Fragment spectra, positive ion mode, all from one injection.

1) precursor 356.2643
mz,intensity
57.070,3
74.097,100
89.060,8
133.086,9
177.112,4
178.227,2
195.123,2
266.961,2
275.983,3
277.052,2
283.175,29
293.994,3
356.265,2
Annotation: Tentative composition C16H38NO7+. Confidence 0.80. Collision energy 20.
Peak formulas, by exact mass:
- 89.060 C4H9O2+
- 133.086 C6H13O3+
- 177.112 C8H17O4+
- 283.175 C12H27O7+ (C4H11N lost)
- 356.265 C16H38NO7+ precursor

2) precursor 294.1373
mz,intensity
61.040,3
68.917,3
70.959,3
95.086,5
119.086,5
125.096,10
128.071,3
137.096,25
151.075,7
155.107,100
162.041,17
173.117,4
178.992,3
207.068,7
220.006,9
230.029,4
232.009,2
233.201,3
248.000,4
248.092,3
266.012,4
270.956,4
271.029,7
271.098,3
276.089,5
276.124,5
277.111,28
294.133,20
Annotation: Candidate ion formulas, none certain: C12H24NO5S+ (50% of fragment height). Under C12H24NO5S+: main product ions: 277.111 C12H21O5S+, 207.068 C8H15O4S+, 173.117 C9H17O3+, 155.107 C9H15O2+, 151.075 C9H11O2+, 137.096 C9H13O+, 125.096 C8H13O+, 119.086 C9H11+, 95.086 C7H11+. Mass differences fit NH3 to 277.111. Collision energy 20.

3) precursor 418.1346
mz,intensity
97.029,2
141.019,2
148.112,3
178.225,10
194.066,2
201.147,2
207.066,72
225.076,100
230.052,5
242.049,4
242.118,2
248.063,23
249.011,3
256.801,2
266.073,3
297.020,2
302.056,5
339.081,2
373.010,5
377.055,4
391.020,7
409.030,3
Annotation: Likely formula C17H20O11 ([M+NH4]+, ion C17H24NO11+). This scan alone may not settle the call. Confidence 0.91. Collision energy 20.
Peak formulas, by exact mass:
- 207.066 C11H11O4+
- 225.076 C11H13O5+
Possible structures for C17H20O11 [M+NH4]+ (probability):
- Sinapinic acid-O-glucuronide isomer, COc1cc(C=CC(=O)OC2OC(C(=O)O)C(O)C(O)C2O)cc(OC)c1O 38%
- Sinapic acid glucuronide, COc1cc(C=CC(=O)O)cc(OC)c1OC1OC(C(=O)O)C(O)C(O)C1O 4%
- other 58%

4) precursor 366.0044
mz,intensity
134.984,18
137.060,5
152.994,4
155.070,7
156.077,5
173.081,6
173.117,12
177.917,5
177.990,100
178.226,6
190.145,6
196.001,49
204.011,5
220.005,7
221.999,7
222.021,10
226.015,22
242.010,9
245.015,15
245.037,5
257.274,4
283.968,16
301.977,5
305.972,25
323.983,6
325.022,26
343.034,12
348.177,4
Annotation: Low-mass fragments fit 155.070 C8H11O3+. Collision energy 20.

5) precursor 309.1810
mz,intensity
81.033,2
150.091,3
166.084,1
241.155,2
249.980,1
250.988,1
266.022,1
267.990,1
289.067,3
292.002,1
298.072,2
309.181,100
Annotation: The ion is C16H25N2O4+. This scan alone may not settle the call. Collision energy 10.

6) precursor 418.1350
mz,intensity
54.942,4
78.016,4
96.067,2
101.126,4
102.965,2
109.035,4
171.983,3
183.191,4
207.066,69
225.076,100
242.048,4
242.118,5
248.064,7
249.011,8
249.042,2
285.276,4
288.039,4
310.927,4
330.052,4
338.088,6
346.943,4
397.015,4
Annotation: Likely formula C17H20O11 ([M+NH4]+, ion C17H24NO11+). This scan alone may not settle the call. Confidence 0.92. Collision energy 20.
Peak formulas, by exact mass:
- 207.066 C11H11O4+
- 225.076 C11H13O5+
- 242.118 C15H16NO2+
- 338.088 C15H16NO8+ (C2H8O3 lost)

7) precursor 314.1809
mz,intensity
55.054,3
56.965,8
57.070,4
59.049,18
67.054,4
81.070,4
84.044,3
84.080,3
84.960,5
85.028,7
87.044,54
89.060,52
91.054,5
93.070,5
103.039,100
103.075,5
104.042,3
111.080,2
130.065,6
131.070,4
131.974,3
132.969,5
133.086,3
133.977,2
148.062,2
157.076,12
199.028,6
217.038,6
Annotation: Candidate ion formulas, none certain: C12H28NO8+ (71% of fragment height). Top candidate: [M+NH4]+ of C12H24O8. Under C12H28NO8+: peaks explained: 103.075 C5H11O2+, 103.039 C4H7O3+, 93.070 C7H9+, 91.054 C7H7+, 89.060 C4H9O2+, 87.044 C4H7O2+, 85.028 C4H5O2+, 67.054 C5H7+, 59.049 C3H7O+. Collision energy 50.

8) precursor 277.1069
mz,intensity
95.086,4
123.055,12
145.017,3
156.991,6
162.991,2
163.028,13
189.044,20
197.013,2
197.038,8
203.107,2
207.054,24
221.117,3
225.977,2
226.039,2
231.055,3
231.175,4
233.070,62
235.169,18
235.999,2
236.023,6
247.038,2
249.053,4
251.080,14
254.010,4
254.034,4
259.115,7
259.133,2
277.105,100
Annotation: Low-mass fragments fit 123.055 C6H7N2O+, 95.086 C7H11+. Collision energy 20.

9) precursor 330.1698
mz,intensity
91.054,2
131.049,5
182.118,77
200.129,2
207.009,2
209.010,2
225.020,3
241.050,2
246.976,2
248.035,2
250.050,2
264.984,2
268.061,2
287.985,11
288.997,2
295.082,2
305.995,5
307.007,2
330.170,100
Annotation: Candidate ion formulas, none certain: C19H24NO4+ (42% of fragment height). Collision energy 20.

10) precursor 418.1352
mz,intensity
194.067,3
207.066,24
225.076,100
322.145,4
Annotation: Likely formula C17H20O11 ([M+NH4]+, ion C17H24NO11+). This scan alone may not settle the call. Confidence 0.92. Collision energy 15.
Peak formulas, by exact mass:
- 207.066 C11H11O4+
- 225.076 C11H13O5+

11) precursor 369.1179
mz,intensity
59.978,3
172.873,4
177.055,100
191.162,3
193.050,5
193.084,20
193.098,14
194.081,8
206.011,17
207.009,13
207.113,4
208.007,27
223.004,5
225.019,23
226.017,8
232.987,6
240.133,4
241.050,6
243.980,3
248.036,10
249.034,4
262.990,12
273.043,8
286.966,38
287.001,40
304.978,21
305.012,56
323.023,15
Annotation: Tentatively 3-O-Feruloylquinic acid, COc1cc(C=CC(=O)OC2CC(O)(C(=O)O)CC(O)C2O)ccc1O or a related isomer (C17H20O9, [M+H]+). Some main peaks are unassigned, so the spectrum may be mixed. Collision energy 20.

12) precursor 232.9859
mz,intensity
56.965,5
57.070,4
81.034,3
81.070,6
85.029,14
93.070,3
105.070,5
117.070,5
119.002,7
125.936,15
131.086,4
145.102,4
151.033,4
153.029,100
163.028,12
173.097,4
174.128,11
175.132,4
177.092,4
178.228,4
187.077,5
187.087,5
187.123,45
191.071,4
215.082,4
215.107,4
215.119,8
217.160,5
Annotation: Mass differences fit SO3 to 153.029. Low-mass fragments fit 85.029 C4H5O2+. Collision energy 30.

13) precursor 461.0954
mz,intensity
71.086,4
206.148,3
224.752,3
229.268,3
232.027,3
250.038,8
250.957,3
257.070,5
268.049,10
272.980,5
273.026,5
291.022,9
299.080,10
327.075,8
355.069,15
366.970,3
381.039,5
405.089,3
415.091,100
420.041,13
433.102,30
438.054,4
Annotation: Mass differences fit CO to 433.102, CH2O2 to 415.091. Collision energy 20.

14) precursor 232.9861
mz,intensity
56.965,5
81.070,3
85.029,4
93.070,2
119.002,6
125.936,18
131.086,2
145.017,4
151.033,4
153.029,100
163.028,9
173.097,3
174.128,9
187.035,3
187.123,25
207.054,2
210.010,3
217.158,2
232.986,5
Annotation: Mass differences fit SO3 to 153.029. Collision energy 30.

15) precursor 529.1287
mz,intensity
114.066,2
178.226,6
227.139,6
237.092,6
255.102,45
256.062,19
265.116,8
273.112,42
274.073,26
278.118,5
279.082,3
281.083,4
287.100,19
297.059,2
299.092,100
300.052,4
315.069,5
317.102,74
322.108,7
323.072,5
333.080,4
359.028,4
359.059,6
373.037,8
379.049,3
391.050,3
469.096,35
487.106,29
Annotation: Candidate ion formulas, none certain: C25H25N2O9S+ (97% of fragment height). Collision energy 25.

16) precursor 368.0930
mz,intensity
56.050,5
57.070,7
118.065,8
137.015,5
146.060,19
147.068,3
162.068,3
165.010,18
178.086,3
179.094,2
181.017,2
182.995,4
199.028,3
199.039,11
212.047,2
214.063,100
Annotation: Low-mass fragments fit 118.065 C8H8N+, 57.070 C4H9+. Collision energy 50.

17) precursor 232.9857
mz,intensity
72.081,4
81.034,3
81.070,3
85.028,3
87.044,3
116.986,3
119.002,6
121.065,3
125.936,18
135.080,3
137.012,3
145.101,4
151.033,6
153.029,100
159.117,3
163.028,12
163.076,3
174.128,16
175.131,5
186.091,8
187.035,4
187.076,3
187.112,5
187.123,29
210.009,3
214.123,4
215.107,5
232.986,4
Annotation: Mass differences fit SO3 to 153.029. Collision energy 30.

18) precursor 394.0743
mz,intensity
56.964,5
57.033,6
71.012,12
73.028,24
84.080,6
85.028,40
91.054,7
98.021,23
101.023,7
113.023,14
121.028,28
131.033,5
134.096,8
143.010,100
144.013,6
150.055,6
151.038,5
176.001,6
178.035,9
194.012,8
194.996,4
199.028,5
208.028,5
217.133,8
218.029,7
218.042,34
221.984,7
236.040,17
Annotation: Mass differences fit C6H8O6 to 218.042. Low-mass fragments fit 71.012 C3H3O2+. Collision energy 50.

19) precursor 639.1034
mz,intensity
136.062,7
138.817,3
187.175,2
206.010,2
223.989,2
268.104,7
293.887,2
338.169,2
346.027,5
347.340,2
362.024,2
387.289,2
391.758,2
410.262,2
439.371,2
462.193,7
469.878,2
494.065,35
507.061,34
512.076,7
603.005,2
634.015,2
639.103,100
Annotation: Mass differences fit C5H8O4 to 507.061. Low-mass fragments fit 136.062 C5H6N5+. Collision energy 10.

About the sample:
Organism listed for the study: Homo sapiens
Study: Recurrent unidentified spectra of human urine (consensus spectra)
